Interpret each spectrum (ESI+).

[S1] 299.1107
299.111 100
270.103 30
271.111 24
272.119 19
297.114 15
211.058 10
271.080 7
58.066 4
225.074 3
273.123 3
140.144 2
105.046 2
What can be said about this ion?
The ion is C12H20NaO7+. RT 8.6 min.

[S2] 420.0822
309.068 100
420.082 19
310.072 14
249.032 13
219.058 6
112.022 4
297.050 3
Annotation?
Formula candidates: C16H23ClN3O4S2+ (score 0.33, explains 100%). RT 8.7 min.

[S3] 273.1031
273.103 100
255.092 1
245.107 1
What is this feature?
Likely formula C18H12N2O ([M+H]+, ion C18H13N2O+). RT 8.6 min.
Structure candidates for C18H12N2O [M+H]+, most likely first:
  5,7-dihydroindolo[2,3-b]carbazol-6-ol, Oc1c2[nH]c3ccccc3c2cc2c1[nH]c1ccccc12 (0.24)
  11,12-dihydroindolo[2,3-a]carbazol-5-ol, Oc1cc2c3ccccc3[nH]c2c2[nH]c3ccccc3c12 (0.22)
  O=C1C2=C3Nc4ccccc4C3C=CN2c2ccccc21 (0.14)
  3-(quinolin-8-ylmethylidene)-1H-indol-2-one, O=C1Nc2ccccc2C1=Cc1cccc2cccnc12 (0.05)
  none of these (0.35)
Annotated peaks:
  m/z 273.103 C18H13N2O+ (precursor)
  m/z 255.092 C18H11N2+ (loss of H2O)

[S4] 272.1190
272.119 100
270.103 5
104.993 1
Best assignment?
Ion formula probably C18H14N3+. RT 8.8 min.

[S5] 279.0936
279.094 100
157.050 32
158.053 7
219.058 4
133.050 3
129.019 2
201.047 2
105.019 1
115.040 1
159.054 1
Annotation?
Ion formula probably C18H16OP+. RT 8.7 min.

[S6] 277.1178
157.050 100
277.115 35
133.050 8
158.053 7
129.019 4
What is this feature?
Unassigned. RT 8.1 min.

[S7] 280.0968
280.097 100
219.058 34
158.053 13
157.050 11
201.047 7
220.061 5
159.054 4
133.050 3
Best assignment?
Ion formula probably C18H16OP+. The selected precursor is its M+1 isotope peak. RT 8.7 min.

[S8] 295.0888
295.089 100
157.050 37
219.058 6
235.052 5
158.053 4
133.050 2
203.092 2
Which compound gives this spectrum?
Unassigned. RT 8.5 min.

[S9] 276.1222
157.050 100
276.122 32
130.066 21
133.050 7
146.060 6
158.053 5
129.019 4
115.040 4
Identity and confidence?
Ion formula probably C13H19NNaO4+. RT 8.8 min.
Annotated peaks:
  m/z 276.122 C13H19NNaO4+ (precursor)
  m/z 146.060 C9H8NO+
  m/z 130.066 C9H8N+

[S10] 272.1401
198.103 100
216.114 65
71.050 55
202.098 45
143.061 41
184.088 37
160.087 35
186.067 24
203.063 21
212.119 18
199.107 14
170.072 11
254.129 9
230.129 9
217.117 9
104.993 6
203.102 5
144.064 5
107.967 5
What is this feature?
Likely formula C15H17N3O2 ([M+H]+, ion C15H18N3O2+). RT 8.4 min.
Annotated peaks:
  m/z 254.129 C15H16N3O+ (loss of H2O)
  m/z 216.114 C12H14N3O+ (loss of C3H4O)
  m/z 212.119 C13H14N3+ (loss of C2H4O2)
  m/z 202.098 C11H12N3O+ (loss of C4H6O)
  m/z 198.103 C12H12N3+ (loss of C3H6O2)
  m/z 186.067 C10H8N3O+ (loss of C5H10O)
  m/z 184.088 C11H10N3+ (loss of C4H8O2)
  m/z 170.072 C10H8N3+
  m/z 160.087 C9H10N3+
  m/z 143.061 C9H7N2+
  m/z 71.050 C4H7O+

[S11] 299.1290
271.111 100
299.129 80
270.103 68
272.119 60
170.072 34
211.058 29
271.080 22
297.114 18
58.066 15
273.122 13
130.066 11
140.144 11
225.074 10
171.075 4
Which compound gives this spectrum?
Mass differences fit HCN to 272.119. Small ions: 170.072 C10H8N3+, 140.144 C9H18N+, 130.066 C9H8N+. Formula candidates: C11H19N6O2S+ (score 0.15, explains 66%). RT 8.4 min.

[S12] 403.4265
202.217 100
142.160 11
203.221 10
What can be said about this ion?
Ion formula probably C24H55N2O2+. Another ion of the same compound would help confirm this. RT 8.1 min.
Annotated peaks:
  m/z 202.217 C12H28NO+
  m/z 142.160 C9H20N+

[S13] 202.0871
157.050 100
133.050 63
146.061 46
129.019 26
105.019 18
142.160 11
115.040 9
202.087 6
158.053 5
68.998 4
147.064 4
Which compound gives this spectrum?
No annotation. RT 8.7 min.

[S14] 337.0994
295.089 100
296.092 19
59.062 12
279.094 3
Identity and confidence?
Mass differences fit C2H2O to 295.089. Formula candidates: C20H18O3P+ (score 0.36, explains 51%). RT 8.8 min.

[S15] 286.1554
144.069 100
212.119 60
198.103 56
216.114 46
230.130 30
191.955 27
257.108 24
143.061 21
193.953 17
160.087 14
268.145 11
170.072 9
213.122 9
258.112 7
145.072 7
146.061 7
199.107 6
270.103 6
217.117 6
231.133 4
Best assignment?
Mass differences fit H2O to 268.145. Formula candidates: C16H20N3O2+ (score 0.86, explains 63%). If right, neutral C16H19N3O2, [M+H]+. Under C16H20N3O2+: fragment formulas: 268.145 C16H18N3O+, 230.130 C13H16N3O+, 216.114 C12H14N3O+, 212.119 C13H14N3+, 198.103 C12H12N3+, 170.072 C10H8N3+, 160.087 C9H10N3+, 146.061 C9H8NO+, 143.061 C9H7N2+. RT 8.8 min.

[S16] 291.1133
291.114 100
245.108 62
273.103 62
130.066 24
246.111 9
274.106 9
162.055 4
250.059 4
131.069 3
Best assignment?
Likely formula C18H14N2O2 ([M+H]+, ion C18H15N2O2+). RT 8.4 min.
Annotated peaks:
  m/z 291.114 C18H15N2O2+ (precursor)
  m/z 273.103 C18H13N2O+ (loss of H2O)
  m/z 245.108 C17H13N2+ (loss of CH2O2)
  m/z 162.055 C9H8NO2+
  m/z 130.066 C9H8N+

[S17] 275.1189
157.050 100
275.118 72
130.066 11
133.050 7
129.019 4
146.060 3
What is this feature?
Small ions: 130.066 C9H8N+. RT 8.8 min.

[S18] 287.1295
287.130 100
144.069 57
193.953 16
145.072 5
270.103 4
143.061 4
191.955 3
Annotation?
Ion formula probably C18H15N4+. RT 8.4 min.
Annotated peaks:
  m/z 287.130 C18H15N4+ (precursor)
  m/z 270.103 C18H12N3+ (loss of NH3)
  m/z 144.069 C9H8N2+•
  m/z 143.061 C9H7N2+

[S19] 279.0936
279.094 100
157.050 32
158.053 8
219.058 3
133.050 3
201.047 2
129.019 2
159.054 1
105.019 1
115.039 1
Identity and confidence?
Ion formula probably C18H16OP+. RT 8.3 min.

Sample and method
Sample origin: Homo sapiens
MS platform: Q Exactive
Material: cultured cells
Title: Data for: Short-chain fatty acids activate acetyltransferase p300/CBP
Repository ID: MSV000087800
